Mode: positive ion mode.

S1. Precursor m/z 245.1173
mass = 245.1185 I = 93.75 ann = C15H17O3+ (precursor)
mass = 229.0514 I = 6.59
mass = 190.0585 I = 17.98
mass = 189.0544 I = 100.00 ann = C11H9O3+ (loss of C4H8)
mass = 187.0423 I = 10.21
mass = 177.0573 I = 6.51
mass = 171.0410 I = 4.16
mass = 161.0621 I = 7.77
mass = 159.0401 I = 4.16
mass = 131.0486 I = 16.08 ann = C9H7O+
Result: [M+H]+ of C15H16O3; best candidate, uncertain: Osthole, COc1ccc2ccc(=O)oc2c1CC=C(C)C. Likely class: Coumarins and derivatives. Retention time: 11.3 min.
Possible structures for C15H16O3 [M+H]+ (probability): Osthole, COc1ccc2ccc(=O)oc2c1CC=C(C)C, p=57%; 7-methoxy-8-pent-2-enylchromen-2-one, CCC=CCc1c(OC)ccc2ccc(=O)oc12, p=5%; 7-methoxy-8-(3-methylbut-3-enyl)chromen-2-one, C=C(C)CCc1c(OC)ccc2ccc(=O)oc12, p=5%; other, p=33%

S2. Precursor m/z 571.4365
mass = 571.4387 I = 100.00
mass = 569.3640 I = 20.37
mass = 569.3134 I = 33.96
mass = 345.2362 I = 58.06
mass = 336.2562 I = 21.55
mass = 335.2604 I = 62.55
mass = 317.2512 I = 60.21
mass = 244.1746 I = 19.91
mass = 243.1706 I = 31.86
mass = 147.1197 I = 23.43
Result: Composition C36H59O5+; not identified further. This scan alone may not settle the call. Much of the strong signal is not assigned to this ion. Retention time: 11.4 min.

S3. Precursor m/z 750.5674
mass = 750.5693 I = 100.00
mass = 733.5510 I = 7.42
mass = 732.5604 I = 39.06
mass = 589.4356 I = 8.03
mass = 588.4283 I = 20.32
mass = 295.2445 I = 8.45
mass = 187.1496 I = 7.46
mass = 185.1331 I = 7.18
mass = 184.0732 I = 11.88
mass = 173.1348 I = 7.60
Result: No confident match or formula. Retention time: 11.4 min.

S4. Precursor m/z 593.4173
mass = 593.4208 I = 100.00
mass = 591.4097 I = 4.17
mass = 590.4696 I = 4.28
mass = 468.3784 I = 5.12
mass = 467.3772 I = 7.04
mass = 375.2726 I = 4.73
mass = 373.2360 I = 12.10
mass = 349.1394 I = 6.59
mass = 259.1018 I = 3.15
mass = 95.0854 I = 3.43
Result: By mass alone: 95.0854 C7H11+. Retention time: 11.6 min.

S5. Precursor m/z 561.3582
mass = 559.3942 I = 21.09
mass = 544.3481 I = 49.34
mass = 543.3458 I = 100.00 ann = C36H47O4+ (loss of H2O)
mass = 525.3354 I = 20.91 ann = C36H45O3+ (loss of 2 H2O)
mass = 333.1139 I = 16.69
mass = 321.1116 I = 31.37 ann = C20H17O4+
mass = 317.1142 I = 17.11
mass = 305.1184 I = 37.70 ann = C20H17O3+
mass = 279.1012 I = 57.67 ann = C18H15O3+
mass = 203.0346 I = 22.90 ann = C11H7O4+
Result: Ion formula probably C36H49O5+. Retention time: 11.7 min.

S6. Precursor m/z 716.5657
mass = 556.5234 I = 28.32 ann = C38H68O2+•
mass = 555.5143 I = 35.55
mass = 554.5136 I = 100.00 ann = C34H68NO4+
mass = 537.5154 I = 17.35
mass = 536.5056 I = 59.52 ann = C34H66NO3+
mass = 283.2813 I = 11.65
mass = 282.2790 I = 16.75 ann = C18H36NO+
mass = 264.2720 I = 15.22
mass = 252.1719 I = 10.71 ann = C15H24O3+•
mass = 218.1226 I = 14.79
Result: Composition C40H78NO9+; not identified further. This scan alone may not settle the call. Retention time: 11.7 min.

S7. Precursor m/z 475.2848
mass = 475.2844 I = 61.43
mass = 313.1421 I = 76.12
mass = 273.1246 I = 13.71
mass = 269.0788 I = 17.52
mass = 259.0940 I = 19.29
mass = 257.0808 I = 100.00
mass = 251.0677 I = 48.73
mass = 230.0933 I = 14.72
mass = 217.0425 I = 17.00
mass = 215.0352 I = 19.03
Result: No annotation. Retention time: 11.8 min.

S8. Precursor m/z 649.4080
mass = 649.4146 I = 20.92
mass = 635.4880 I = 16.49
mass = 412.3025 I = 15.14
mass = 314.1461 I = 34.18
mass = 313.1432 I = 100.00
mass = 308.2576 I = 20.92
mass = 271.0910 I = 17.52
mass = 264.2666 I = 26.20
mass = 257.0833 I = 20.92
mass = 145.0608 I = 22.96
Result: By mass alone: 145.0608 C5H9N2O3+. Retention time: 12.4 min.

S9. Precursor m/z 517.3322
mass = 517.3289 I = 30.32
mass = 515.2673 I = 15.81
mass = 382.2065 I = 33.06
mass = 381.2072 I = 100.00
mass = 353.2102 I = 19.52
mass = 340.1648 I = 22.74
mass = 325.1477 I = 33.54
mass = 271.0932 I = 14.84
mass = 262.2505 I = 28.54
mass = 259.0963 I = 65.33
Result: Ion formula probably C34H45O4+. This scan alone may not settle the call. Retention time: 12.5 min.

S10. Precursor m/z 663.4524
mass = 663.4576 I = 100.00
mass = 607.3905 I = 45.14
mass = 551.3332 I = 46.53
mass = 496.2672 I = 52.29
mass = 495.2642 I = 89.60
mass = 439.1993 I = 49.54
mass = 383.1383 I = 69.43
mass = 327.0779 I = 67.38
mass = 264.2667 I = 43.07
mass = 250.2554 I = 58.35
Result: Composition C42H64O4P+; not identified further. This scan alone may not settle the call. Retention time: 13.1 min.

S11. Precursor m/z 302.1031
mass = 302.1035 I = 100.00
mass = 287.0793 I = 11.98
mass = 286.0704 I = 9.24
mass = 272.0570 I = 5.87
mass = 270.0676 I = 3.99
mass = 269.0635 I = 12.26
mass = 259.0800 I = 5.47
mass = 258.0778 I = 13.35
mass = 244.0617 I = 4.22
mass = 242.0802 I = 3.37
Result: Ion formula probably C16H16NO5+. Retention time: 13.5 min.

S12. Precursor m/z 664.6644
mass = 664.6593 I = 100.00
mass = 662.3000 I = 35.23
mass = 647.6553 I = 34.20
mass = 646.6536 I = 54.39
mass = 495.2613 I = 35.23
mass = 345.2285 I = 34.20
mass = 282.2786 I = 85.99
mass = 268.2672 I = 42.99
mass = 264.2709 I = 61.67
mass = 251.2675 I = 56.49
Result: Precursor loses H2O to 646.6536. Retention time: 13.9 min.

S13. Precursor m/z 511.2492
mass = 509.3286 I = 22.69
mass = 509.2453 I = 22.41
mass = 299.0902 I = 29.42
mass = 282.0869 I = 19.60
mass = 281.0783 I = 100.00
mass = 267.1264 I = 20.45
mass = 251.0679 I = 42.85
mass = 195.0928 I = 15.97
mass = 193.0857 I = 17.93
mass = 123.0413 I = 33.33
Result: Unassigned. Retention time: 14.3 min.

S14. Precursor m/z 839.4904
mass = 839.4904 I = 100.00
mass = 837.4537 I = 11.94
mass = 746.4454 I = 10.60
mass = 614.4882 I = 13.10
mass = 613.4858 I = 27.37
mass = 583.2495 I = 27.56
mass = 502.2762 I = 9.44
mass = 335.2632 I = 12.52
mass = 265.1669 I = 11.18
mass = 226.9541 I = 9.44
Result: Ion formula probably C46H72NaO12+. This scan alone may not settle the call. Retention time: 14.5 min.

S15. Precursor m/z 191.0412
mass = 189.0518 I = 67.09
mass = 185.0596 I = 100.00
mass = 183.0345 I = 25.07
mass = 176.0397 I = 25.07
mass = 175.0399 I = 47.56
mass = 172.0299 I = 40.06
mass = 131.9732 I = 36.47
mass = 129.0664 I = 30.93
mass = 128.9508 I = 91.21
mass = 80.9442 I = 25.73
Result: Not annotated. Retention time: 15.0 min.

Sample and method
Organism: Citrus sinensis
Instrument: maXis 4G
Study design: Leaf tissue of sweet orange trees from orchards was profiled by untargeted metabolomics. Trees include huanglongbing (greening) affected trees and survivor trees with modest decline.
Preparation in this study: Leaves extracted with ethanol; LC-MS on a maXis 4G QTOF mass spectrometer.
Extract: ethanol
Method: maXis 4G LC-MS
Material: leaf
Study: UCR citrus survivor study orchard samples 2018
